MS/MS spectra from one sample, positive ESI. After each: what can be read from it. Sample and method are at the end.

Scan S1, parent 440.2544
440.2542; 18 C25H34N3O4+ precursor / 423.2129; 13 / 405.2022; 39 / 387.1916; 11 / 357.1809; 100 C20H25N2O4+ (C5H9N lost) / 311.1757; 6 C19H23N2O2+ / 294.2178; 5 C16H28N3O2+ / 279.1700; 7 C15H23N2O3+ / 264.1227; 8 C14H18NO4+ / 246.1120; 6 C14H16NO3+ / 210.1123; 18 C11H16NO3+ / 206.1175; 14 C12H16NO2+ / 202.0862; 5 C12H12NO2+ / 198.0913; 22 C13H12NO+ / 171.0804; 11 C12H11O+ / 164.1071; 5 C10H14NO+ / 147.0441; 12 C9H7O2+ / 143.0854; 5 C11H11+ / 120.0807; 32 C8H10N+ / 91.0541; 7 C7H7+ / 86.0966; 6 C5H12N+ / 72.0813; 6 C4H10N+
-> C25H34N3O4+; most likely C25H33N3O4 as [M+H]+. No structure assigned. This scan alone may not settle the call. RT = 6.7 min Collision energy 30.
Chance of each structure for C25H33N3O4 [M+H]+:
- 9% O=C(C=Cc1ccc(O)cc1)NCCCCNCCCNC(=O)CCc1ccc(O)cc1 (in silico)
- 7% NCCCCN(CCCNC(=O)CCc1ccc(O)cc1)C(=O)C=Cc1ccc(O)cc1 (in silico)
- 84% none of these

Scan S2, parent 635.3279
617.3176; 6 C31H45N4O9+ (H2O lost) / 581.2967; 15 C31H41N4O7+ (3 H2O lost) / 551.2846; 11 / 387.1919; 3 / 369.1810; 9 C21H25N2O4+ / 359.1985; 6 / 341.1871; 8 C20H25N2O3+ / 339.1697; 4 C20H23N2O3+ / 313.1909; 4 C19H25N2O2+ / 311.1756; 5 C19H23N2O2+ / 248.1489; 3 / 246.1125; 4 / 230.1383; 19 C11H20NO4+ / 228.1021; 3 / 214.1263; 4 / 213.1233; 100 C10H17N2O3+ / 194.1175; 7 C11H16NO2+ / 164.1072; 4 C10H14NO+ / 120.0808; 3 / 116.0704; 14 C5H10NO2+ / 86.0967; 4 / 70.0656; 42 C4H8N+
-> C31H47N4O10+; most likely C31H46N4O10 as [M+H]+. No structure assigned. RT = 6.8 min Collision energy 30.
Chance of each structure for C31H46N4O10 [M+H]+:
- 11% CC(C)CC(NCC(=O)C(O)C(O)C(O)CO)C(=O)NC(Cc1ccccc1)C(=O)N1CCCC1C(=O)N1CCCC1C(=O)O (in silico)
- 89% none of these

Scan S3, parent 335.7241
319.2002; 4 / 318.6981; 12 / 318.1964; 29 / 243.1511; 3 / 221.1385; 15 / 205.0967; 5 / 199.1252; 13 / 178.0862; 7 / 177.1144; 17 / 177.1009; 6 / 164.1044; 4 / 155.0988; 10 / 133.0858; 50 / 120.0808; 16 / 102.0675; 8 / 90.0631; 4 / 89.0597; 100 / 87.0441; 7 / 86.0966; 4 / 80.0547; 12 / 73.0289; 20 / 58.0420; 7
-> Fragments with one fitting formula: 120.0808 C8H10N+, 89.0597 C4H9O2+, 87.0441 C4H7O2+, 73.0289 C3H5O2+. The spectrum may be mixed. RT = 7.3 min Collision energy 30.

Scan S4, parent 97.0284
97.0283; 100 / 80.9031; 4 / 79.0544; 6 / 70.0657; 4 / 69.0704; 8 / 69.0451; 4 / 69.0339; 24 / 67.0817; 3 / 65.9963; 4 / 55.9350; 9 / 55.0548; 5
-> Losses from the precursor: CO to 69.0339. Fragments with one fitting formula: 69.0339 C4H5O+. RT = 6.8 min Collision energy 30.

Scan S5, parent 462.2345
462.2333; 100 C22H32N5O6+ precursor / 445.2530; 12 / 444.2240; 66 C22H30N5O5+ (H2O lost) / 331.1403; 15 C16H19N4O4+ / 316.1653; 22 C17H22N3O3+ / 314.1133; 48 C16H16N3O4+ / 313.1287; 22 C16H17N4O3+ / 286.1177; 28 C15H16N3O3+ / 285.1341; 24 / 203.0808; 13 C11H11N2O2+ / 175.0864; 56 C10H11N2O+ / 158.0600; 38 C10H8NO+ / 157.0760; 23 C10H9N2+ / 132.1021; 31 C6H14NO2+ / 130.0650; 60 C9H8N+ / 117.0546; 32 C5H9O3+ / 101.0710; 16 C4H9N2O+ / 89.0598; 17 / 86.0966; 41 C5H12N+ / 84.0445; 37 C4H6NO+ / 83.0605; 28 C4H7N2+ / 59.0498; 18 C3H7O+
-> Ion formula probably C22H32N5O6+. RT = 7.3 min Collision energy 30.

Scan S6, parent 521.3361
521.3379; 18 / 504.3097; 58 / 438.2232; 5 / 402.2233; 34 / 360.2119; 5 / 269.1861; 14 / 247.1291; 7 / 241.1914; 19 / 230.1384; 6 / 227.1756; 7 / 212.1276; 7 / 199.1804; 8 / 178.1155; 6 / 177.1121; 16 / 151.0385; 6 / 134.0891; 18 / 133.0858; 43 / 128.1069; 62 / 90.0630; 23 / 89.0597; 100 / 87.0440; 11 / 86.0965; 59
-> The ion is C22H50NO12+. Class: Organooxygen compounds. The selected precursor is its M+1 isotope peak. RT = 6.6 min Collision energy 30.

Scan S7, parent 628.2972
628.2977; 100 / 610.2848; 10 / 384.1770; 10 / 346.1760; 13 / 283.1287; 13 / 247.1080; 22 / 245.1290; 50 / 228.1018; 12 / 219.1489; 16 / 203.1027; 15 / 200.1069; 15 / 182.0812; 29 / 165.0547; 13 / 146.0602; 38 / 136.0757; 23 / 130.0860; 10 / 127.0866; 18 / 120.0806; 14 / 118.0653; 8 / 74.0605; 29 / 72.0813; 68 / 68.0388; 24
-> Ranked ion formulas (unconfirmed): C34H43N3NaO7+ (score 0.26, explains 91%). Fragments with one fitting formula: 136.0757 C8H10NO+, 130.0860 C6H12NO2+, 127.0866 C6H11N2O+, 120.0806 C8H10N+, 118.0653 C8H8N+, 74.0605 C3H8NO+, 72.0813 C4H10N+. RT = 7.1 min Collision energy 30.

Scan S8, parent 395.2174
377.2091; 5 / 360.1964; 4 / 360.1448; 5 / 359.1965; 42 C20H27N2O4+ (2 H2O lost) / 353.1454; 3 / 350.2435; 4 / 251.1007; 4 / 218.1171; 5 C13H16NO2+ / 213.9412; 3 / 210.0910; 3 / 200.1067; 23 C13H14NO+ / 120.0808; 7 C8H10N+ / 116.0707; 4 / 97.0524; 6 / 96.0445; 4 / 87.0442; 5 C4H7O2+ / 86.0967; 7 C5H12N+ / 81.0337; 100 C5H5O+ / 70.0655; 3 / 67.9216; 15 / 67.9176; 5 / 59.0496; 4
-> Ion formula probably C20H31N2O6+. RT = 7.2 min Collision energy 30.

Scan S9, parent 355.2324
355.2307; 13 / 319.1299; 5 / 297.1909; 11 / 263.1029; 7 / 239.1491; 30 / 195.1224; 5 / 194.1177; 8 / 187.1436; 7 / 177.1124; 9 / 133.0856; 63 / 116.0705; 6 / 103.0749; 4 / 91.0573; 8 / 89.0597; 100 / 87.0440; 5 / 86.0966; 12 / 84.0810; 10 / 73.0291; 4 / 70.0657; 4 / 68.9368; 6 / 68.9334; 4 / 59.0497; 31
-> Fragments with one fitting formula: 116.0705 C5H10NO2+, 89.0597 C4H9O2+, 87.0440 C4H7O2+, 86.0966 C5H12N+, 84.0810 C5H10N+, 59.0497 C3H7O+. RT = 6.9 min Collision energy 30.

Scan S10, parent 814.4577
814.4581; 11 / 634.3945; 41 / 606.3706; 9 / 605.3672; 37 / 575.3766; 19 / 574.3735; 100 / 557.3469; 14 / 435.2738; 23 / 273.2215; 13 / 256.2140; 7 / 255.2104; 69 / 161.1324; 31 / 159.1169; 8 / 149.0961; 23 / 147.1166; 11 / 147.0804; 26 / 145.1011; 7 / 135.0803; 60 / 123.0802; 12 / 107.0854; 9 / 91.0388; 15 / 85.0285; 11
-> Losses from the precursor: C6H12O6 to 634.3945. Fragments with one fitting formula: 161.1324 C12H17+, 159.1169 C12H15+, 149.0961 C10H13O+, 147.1166 C11H15+, 145.1011 C11H13+, 135.0803 C9H11O+, 123.0802 C8H11O+, 107.0854 C8H11+, 91.0388 C3H7O3+, 85.0285 C4H5O2+. RT = 6.7 min Collision energy 30.

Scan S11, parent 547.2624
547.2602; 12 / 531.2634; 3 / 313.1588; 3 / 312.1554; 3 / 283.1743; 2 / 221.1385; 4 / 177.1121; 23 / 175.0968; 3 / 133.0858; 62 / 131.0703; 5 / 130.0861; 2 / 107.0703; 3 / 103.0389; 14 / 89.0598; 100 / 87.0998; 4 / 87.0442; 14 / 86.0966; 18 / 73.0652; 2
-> Ranked ion formulas (unconfirmed): C28H39N2O9+ (score 0.14, explains 86%). Fragments with one fitting formula: 103.0389 C4H7O3+, 89.0598 C4H9O2+, 87.0442 C4H7O2+, 86.0966 C5H12N+. The spectrum may be mixed. RT = 6.9 min Collision energy 30.

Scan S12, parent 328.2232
311.2068; 44 / 252.9970; 6 / 239.1758; 14 C13H23N2O2+ (C3H7NO2 lost) / 215.1399; 6 C10H19N2O3+ / 211.1807; 19 C12H23N2O+ / 197.0557; 6 / 183.1852; 14 C11H23N2+ / 177.0548; 12 C10H9O3+ / 176.9893; 8 / 174.9926; 18 / 167.1067; 6 C10H15O2+ / 161.1173; 10 C8H17O3+ / 133.0858; 21 / 121.1012; 7 C9H13+ / 117.0909; 42 C6H13O2+ / 100.1122; 8 C6H14N+ / 98.9841; 100 / 98.0964; 29 C6H12N+ / 89.0597; 38 / 86.0966; 15 C5H12N+ / 85.0286; 10 C4H5O2+ / 73.0652; 25 C4H9O+
-> Ion formula probably C16H30N3O4+. This spectrum alone may not be enough to confirm it. The spectrum may be mixed. RT = 6.9 min Collision energy 30.
Chance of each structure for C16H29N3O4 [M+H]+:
- 4% Val-Ile-Pro, CCC(C)C(NC(=O)C(N)C(C)C)C(=O)N1CCCC1C(=O)O
- 3% Val-Leu-Pro, CC(C)CC(NC(=O)C(N)C(C)C)C(=O)N1CCCC1C(=O)O
- 3% Ile-Val-Pro, CCC(C)C(N)C(=O)NC(C(=O)N1CCCC1C(=O)O)C(C)C
- 3% Leu-Val-Pro, CC(C)CC(N)C(=O)NC(C(=O)N1CCCC1C(=O)O)C(C)C
- 87% none of these

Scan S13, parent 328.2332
311.2060; 34 C14H31O7+ (NH3 lost) / 239.1758; 7 / 211.1803; 9 / 183.1860; 6 / 177.1113; 4 C8H17O4+ / 177.0549; 18 / 176.9895; 5 / 174.9922; 17 / 161.1176; 5 C8H17O3+ / 158.0964; 8 C11H12N+ / 133.0859; 14 / 121.1014; 5 C9H13+ / 117.0912; 23 C6H13O2+ / 107.0857; 5 C8H11+ / 100.1121; 5 / 98.9841; 100 / 98.0965; 11 / 89.0598; 28 C4H9O2+ / 86.0967; 11 / 85.0286; 9 C4H5O2+ / 73.0653; 22 C4H9O+ / 70.0657; 6
-> C14H34NO7+; most likely C14H30O7 as [M+NH4]+. No structure assigned. RT = 6.9 min Collision energy 30.
Chance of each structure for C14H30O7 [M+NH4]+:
- 53% CCOCCOCCOCCOCCOCCOCCO
- 47% none of these

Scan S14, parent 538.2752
538.2746; 14 C26H40N3O9+ precursor / 484.2436; 26 C26H34N3O6+ (3 H2O lost) / 455.2344; 15 / 454.2329; 100 C25H32N3O5+ (CH8O4 lost) / 405.2009; 14 C21H29N2O6+ / 387.1873; 13 C18H29NO8+• / 369.1805; 14 / 359.1970; 36 C20H27N2O4+ / 341.1863; 13 C20H25N2O3+ / 339.1691; 38 C17H25NO6+• / 311.1757; 80 C19H23N2O2+ / 264.1231; 40 C14H18NO4+ / 246.1124; 15 C14H16NO3+ / 230.1379; 52 C11H20NO4+ / 228.1015; 19 C14H14NO2+ / 212.1279; 36 C11H18NO3+ / 198.0912; 22 C13H12NO+ / 164.1068; 29 C10H14NO+ / 120.0805; 35 C8H10N+ / 116.0702; 39 C5H10NO2+ / 86.0967; 30 C5H12N+ / 70.0658; 19 C4H8N+
-> C26H40N3O9+; most likely C26H39N3O9 as [M+H]+. No structure assigned. RT = 6.7 min Collision energy 30.
Chance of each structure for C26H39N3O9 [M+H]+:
- 10% CC(C)CC(NCC(=O)C(O)C(O)C(O)CO)C(=O)NC(Cc1ccccc1)C(=O)N1CCCC1C(=O)O (in silico)
- 90% none of these

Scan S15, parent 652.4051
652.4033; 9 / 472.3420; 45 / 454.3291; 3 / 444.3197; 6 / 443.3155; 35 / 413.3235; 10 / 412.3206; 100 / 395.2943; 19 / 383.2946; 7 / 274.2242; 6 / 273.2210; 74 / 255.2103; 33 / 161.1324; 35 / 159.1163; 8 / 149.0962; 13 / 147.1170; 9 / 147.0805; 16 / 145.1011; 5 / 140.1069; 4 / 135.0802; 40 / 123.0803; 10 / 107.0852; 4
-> Ranked ion formulas (unconfirmed): C35H58NO10+ (score 0.82, explains 91%). The first would be C35H54O10 as [M+NH4]+. If C35H58NO10+: fragment formulas: 472.3420 C29H46NO4+, 443.3155 C28H43O4+, 412.3206 C27H42NO2+, 395.2943 C27H39O2+, 383.2946 C26H39O2+, 273.2210 C19H29O+, 255.2103 C19H27+, 161.1324 C12H17+, 159.1163 C12H15+, 149.0962 C10H13O+, 147.1170 C11H15+, 147.0805 C10H11O+, 145.1011 C11H13+, 135.0802 C9H11O+, 123.0803 C8H11O+, 107.0852 C8H11+. Losses from the precursor: C6H12O6 to 472.3420. RT = 6.7 min Collision energy 30.

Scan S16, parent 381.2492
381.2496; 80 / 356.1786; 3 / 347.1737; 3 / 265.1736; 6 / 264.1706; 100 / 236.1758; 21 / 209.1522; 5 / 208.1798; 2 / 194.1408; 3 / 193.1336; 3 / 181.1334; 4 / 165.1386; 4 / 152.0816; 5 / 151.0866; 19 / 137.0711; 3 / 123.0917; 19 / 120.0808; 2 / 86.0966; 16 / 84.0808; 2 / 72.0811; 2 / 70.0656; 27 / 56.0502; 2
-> Ranked ion formulas (unconfirmed): C19H33N4O4+ (score 0.62, explains 87%). The first would be C19H32N4O4 as [M+H]+. If C19H33N4O4+: peaks explained: 264.1706 C14H22N3O2+, 236.1758 C13H22N3O+, 181.1334 C10H17N2O+, 152.0816 C7H10N3O+, 151.0866 C8H11N2O+, 123.0917 C7H11N2+, 86.0966 C5H12N+, 70.0656 C4H8N+. RT = 6.7 min Collision energy 30.

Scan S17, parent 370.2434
370.2424; 84 C16H36NO8+ precursor / 355.0704; 27 / 325.1855; 58 C14H29O8+ (C2H7N lost) / 285.0095; 13 / 209.1022; 10 C8H17O6+ / 191.0908; 10 C8H15O5+ / 178.0580; 63 / 177.0546; 49 C10H9O3+ / 147.0648; 26 C6H11O4+ / 133.0860; 10 / 124.0757; 11 / 117.0538; 10 C5H9O3+ / 116.0705; 14 / 103.0386; 19 C4H7O3+ / 101.0593; 24 C5H9O2+ / 91.0573; 15 / 89.0597; 43 C4H9O2+ / 87.0441; 100 C4H7O2+ / 86.0963; 20 / 85.9295; 7 / 84.0809; 12 / 70.0656; 10
-> Ion formula probably C16H36NO8+. This spectrum alone may not be enough to confirm it. RT = 6.6 min Collision energy 30.

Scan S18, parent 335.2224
318.6980; 10 / 318.1966; 34 / 290.1170; 3 / 243.1513; 4 / 221.1385; 14 / 205.0974; 3 / 199.1258; 14 / 177.1133; 18 / 155.0987; 6 / 134.0890; 4 / 133.0859; 45 / 130.0865; 3 / 120.0809; 9 / 102.0675; 7 / 89.0598; 100 / 87.0442; 8 C4H7O2+ / 86.0966; 7 / 84.0810; 3 / 80.0547; 9 / 73.0288; 18 C3H5O2+ / 70.0656; 3 / 58.0420; 4
-> C20H31O4+; most likely C20H30O4 as [M+H]+. No structure assigned. RT = 7.3 min Collision energy 30.
Chance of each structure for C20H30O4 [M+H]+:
- 27% Prostaglandin J2, CCCCCC(O)C=CC1C(=O)C=CC1CC=CCCCC(=O)O
- 73% none of these

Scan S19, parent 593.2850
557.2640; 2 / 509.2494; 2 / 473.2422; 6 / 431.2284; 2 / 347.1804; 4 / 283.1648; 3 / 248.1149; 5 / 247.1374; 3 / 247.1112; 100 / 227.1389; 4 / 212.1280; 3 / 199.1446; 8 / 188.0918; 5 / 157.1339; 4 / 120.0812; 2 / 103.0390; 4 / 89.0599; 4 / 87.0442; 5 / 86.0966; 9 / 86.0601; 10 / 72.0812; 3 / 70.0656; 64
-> Ranked ion formulas (unconfirmed): C33H41N2O8+ (score 0.31, explains 94%). Fragments with one fitting formula: 86.0966 C5H12N+, 86.0601 C4H8NO+, 70.0656 C4H8N+. RT = 6.6 min Collision energy 30.

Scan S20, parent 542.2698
448.3420; 23 / 430.3314; 71 / 422.2282; 64 C21H32N3O6+ / 305.1494; 28 C16H21N2O4+ / 295.1022; 33 C11H19O9+ / 281.1485; 18 C14H21N2O4+ / 277.1547; 40 C15H21N2O3+ / 235.1445; 18 C13H19N2O2+ / 163.0600; 32 C6H11O5+ / 145.0494; 58 C6H9O4+ / 136.0755; 75 C8H10NO+ / 128.0704; 34 C6H10NO2+ / 127.0388; 39 C6H7O3+ / 115.0388; 51 C5H7O3+ / 114.0912; 88 C6H12NO+ / 97.0283; 72 C5H5O2+ / 91.0390; 22 C3H7O3+ / 85.0285; 100 C4H5O2+ / 73.0288; 59 C3H5O2+ / 72.0812; 57 C4H10N+ / 69.0340; 24 C4H5O+ / 61.0289; 22 C2H5O2+
-> C25H40N3O10+; most likely C25H39N3O10 as [M+H]+. No structure assigned. This scan alone may not settle the call. The spectrum may be mixed. RT = 6.8 min Collision energy 30.
Chance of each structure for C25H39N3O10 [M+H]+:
- 12% CC(C)C(NC(=O)C(Cc1ccc(O)cc1)NC(=O)C(NC1OC(CO)C(O)C(O)C1O)C(C)C)C(=O)O (in silico)
- 88% none of these

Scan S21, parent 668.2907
615.3583; 22 / 472.2054; 6 / 471.2004; 25 C26H31O8+ / 427.2117; 6 C25H31O6+ / 425.1962; 18 C25H29O6+ / 375.1815; 10 C21H27O6+ / 177.1120; 12 C8H17O4+ / 161.0596; 20 C10H9O2+ / 157.0858; 5 C8H13O3+ / 133.0857; 27 / 131.0701; 9 C6H11O3+ / 117.0907; 5 C6H13O2+ / 113.0596; 19 C6H9O2+ / 105.0700; 6 C8H9+ / 95.0490; 10 C6H7O+ / 95.0128; 6 C5H3O2+ / 89.0597; 49 C4H9O2+ / 87.0441; 100 C4H7O2+ / 73.0652; 5 C4H9O+ / 73.0288; 5 C3H5O2+ / 69.0339; 5 C4H5O+ / 59.0497; 6 C3H7O+
-> Ion formula probably C32H46NO14+. The spectrum may be mixed. RT = 7.2 min Collision energy 30.

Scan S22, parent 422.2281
422.2287; 17 C21H32N3O6+ precursor / 323.1601; 4 C16H23N2O5+ (C5H9NO lost) / 305.1494; 34 C16H21N2O4+ / 287.1389; 9 C16H19N2O3+ / 281.1495; 12 C14H21N2O4+ / 278.1578; 3 / 277.1545; 54 C15H21N2O3+ / 259.1437; 6 C15H19N2O2+ / 249.1599; 3 / 231.1487; 5 C14H19N2O+ / 190.1227; 7 C12H16NO+ / 178.0860; 27 C10H12NO2+ / 160.0755; 12 C10H10NO+ / 136.0756; 36 C8H10NO+ / 121.0647; 3 / 115.0944; 2 / 114.0912; 100 C6H12NO+ / 86.0965; 18 C5H12N+ / 72.0812; 50 C4H10N+ / 70.0656; 3 / 58.0292; 2 / 55.0548; 3
-> C21H32N3O6+; most likely C21H31N3O6 as [M+H]+. No structure assigned. RT = 7.3 min Collision energy 30.

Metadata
Mass spectrometer: Thermo Scientific Q Exactive Plus
Accession: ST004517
